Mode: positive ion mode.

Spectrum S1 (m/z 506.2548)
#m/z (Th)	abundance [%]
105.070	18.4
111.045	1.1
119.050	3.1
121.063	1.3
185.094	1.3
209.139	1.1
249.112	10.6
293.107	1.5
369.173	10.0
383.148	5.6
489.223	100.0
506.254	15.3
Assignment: Ion formula probably C30H36NO6+. Eluted at 1.5 min.
Assigned peaks: 506.254 C30H36NO6+ precursor; 489.223 C30H33O6+ loss of NH3; 383.148 C22H23O6+; 249.112 C14H17O4+; 105.070 C8H9+

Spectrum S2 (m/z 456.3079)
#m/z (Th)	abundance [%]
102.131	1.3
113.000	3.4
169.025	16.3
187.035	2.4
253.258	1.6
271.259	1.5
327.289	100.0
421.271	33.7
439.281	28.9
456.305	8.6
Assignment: Ion formula probably C21H47NO7P+. Another ion of the same compound would help confirm this. Eluted at 1.5 min.
Assigned peaks: 456.305 C21H47NO7P+ precursor; 439.281 C21H44O7P+ loss of NH3; 421.271 C21H42O6P+ loss of H2O + NH3; 327.289 C20H39O3+; 169.025 C4H10O5P+

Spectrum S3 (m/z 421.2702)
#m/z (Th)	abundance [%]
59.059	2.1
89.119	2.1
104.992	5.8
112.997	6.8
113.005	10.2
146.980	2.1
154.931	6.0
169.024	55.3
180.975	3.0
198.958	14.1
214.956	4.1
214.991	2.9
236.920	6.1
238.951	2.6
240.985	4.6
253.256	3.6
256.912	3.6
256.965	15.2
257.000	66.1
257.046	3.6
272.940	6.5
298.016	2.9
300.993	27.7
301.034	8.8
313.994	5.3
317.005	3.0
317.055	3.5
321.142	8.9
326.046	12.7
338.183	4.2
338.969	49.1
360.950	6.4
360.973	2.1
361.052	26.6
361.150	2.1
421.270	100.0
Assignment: Ion formula probably C21H42O6P+. Another ion of the same compound would help confirm this. Much of the strong signal is not assigned to this ion. Eluted at 1.6 min.

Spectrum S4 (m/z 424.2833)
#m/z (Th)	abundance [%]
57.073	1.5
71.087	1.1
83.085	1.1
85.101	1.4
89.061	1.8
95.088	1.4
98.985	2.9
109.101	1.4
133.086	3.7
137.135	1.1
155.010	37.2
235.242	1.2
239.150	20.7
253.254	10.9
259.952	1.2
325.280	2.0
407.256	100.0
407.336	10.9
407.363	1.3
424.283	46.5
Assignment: Precursor loses NH3 to 407.256. Formula candidates: C20H43NO6P+ 0.31; C25H39NNaO3+ 0.08. Eluted at 1.6 min.

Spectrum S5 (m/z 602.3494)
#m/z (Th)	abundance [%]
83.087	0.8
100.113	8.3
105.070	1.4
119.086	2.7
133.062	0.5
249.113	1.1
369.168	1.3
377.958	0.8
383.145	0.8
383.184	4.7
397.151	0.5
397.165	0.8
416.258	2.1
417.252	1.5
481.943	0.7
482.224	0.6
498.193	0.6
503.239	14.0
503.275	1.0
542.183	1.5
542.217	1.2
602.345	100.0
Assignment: Fragments with one fitting formula: 100.113 C6H14N+, 83.087 C6H11+. Formula candidates: C37H48NO6+ 0.19. Eluted at 1.6 min.

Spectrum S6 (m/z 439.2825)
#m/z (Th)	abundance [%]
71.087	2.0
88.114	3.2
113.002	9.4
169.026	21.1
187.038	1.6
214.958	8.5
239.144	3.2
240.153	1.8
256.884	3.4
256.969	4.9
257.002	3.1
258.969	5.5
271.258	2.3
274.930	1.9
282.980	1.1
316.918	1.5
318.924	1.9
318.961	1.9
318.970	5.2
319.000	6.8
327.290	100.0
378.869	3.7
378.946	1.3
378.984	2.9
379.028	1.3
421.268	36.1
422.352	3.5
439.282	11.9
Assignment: Likely formula C21H43O7P ([M+H]+, ion C21H44O7P+). Eluted at 1.6 min.
Assigned peaks: 439.282 C21H44O7P+ precursor; 421.268 C21H42O6P+ loss of H2O; 327.290 C20H39O3+; 169.026 C4H10O5P+; 113.002 CH6O4P+
Structure candidates for C21H43O7P [M+H]+, most likely first: CCCCCCCCCCCCCCCCC(=O)OCC(O)COP(=O)(O)OC (in silico), p=0.17; other, p=0.83

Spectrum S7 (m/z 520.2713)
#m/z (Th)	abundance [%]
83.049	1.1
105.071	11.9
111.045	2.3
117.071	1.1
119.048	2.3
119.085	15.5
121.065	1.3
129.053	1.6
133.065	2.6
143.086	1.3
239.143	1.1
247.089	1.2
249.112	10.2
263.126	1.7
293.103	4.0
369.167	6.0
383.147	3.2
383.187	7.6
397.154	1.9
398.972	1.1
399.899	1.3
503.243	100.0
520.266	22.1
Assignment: Ion formula probably C31H38NO6+. Eluted at 1.7 min.
Assigned peaks: 520.266 C31H38NO6+ precursor; 503.243 C31H35O6+ loss of NH3; 383.187 C23H27O5+; 369.167 C22H25O5+; 249.112 C14H17O4+; 119.085 C9H11+; 105.071 C8H9+

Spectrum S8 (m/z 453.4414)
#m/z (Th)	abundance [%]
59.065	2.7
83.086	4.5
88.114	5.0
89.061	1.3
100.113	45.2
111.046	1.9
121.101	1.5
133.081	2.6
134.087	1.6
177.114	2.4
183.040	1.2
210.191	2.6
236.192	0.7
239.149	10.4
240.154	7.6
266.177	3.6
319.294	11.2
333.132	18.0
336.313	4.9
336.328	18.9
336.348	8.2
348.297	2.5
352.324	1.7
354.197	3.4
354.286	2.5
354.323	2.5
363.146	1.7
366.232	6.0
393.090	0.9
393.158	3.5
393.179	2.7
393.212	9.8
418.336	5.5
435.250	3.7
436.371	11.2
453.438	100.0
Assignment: Fragments with one fitting formula: 100.113 C6H14N+, 88.114 C5H14N+, 83.086 C6H11+. Eluted at 1.8 min.

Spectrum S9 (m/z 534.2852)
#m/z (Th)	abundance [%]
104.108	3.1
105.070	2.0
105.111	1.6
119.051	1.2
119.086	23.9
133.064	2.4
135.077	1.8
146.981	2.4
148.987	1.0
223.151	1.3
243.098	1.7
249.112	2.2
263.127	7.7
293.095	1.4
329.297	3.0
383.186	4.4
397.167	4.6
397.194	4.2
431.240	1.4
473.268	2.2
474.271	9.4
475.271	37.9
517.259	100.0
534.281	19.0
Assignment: Precursor loses NH3 to 517.259. Eluted at 1.8 min.

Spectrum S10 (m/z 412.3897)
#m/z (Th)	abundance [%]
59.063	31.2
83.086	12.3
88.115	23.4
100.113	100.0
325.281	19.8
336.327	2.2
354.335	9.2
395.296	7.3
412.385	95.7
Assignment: Fragments with one fitting formula: 100.113 C6H14N+, 83.086 C6H11+. Eluted at 1.9 min.

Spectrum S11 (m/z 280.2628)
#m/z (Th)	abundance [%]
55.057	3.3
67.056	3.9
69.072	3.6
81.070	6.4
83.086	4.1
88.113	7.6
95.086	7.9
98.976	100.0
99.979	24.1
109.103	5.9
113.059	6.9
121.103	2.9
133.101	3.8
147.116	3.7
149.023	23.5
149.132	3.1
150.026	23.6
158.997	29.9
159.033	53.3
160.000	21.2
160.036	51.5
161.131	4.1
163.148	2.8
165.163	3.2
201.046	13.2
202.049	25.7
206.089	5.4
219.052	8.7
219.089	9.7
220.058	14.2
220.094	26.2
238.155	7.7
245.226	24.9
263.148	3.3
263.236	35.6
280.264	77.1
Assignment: Ion formula probably C18H34NO+. Much of the strong signal is not assigned to this ion. Eluted at 2.1 min.

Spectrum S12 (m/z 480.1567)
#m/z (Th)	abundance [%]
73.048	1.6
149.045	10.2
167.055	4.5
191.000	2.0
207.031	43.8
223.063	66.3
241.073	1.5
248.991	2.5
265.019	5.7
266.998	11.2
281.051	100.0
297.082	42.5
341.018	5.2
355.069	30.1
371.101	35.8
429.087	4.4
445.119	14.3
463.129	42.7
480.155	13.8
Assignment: Precursor loses NH3 to 463.129, H2O + NH3 to 445.119. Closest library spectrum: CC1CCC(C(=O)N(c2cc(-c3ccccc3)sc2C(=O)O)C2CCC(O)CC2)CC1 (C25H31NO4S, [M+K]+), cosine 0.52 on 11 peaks; too weak to name it. Eluted at 2.1 min.

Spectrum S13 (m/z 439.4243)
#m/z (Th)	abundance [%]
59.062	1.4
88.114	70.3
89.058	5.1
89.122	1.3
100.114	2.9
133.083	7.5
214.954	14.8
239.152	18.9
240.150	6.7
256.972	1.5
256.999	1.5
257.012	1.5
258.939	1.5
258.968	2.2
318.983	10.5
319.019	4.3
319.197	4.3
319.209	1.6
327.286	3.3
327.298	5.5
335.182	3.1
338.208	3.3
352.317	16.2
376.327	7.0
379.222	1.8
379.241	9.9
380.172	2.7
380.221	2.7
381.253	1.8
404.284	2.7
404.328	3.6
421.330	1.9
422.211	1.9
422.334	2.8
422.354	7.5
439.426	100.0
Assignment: Ion formula probably C27H55N2O2+. Eluted at 2.1 min.

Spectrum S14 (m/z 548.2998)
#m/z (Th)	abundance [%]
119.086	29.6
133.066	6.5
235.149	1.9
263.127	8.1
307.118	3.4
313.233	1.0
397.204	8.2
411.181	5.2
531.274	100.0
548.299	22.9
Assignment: Likely formula C33H38O6 ([M+NH4]+, ion C33H42NO6+). Eluted at 2.2 min.
Assigned peaks: 548.299 C33H42NO6+ precursor; 531.274 C33H39O6+ loss of NH3; 411.181 C24H27O6+; 263.127 C15H19O4+; 133.066 C9H9O+; 119.086 C9H11+

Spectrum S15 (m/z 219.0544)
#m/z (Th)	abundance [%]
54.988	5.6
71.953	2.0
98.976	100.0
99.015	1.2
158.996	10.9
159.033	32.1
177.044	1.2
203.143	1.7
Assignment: Likely metal adduct ion. Eluted at 2.3 min.

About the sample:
Organism or sample type: Rattus norvegicus
Sample metadata: method: RP LC-QTOF; material: lipid standards
Project: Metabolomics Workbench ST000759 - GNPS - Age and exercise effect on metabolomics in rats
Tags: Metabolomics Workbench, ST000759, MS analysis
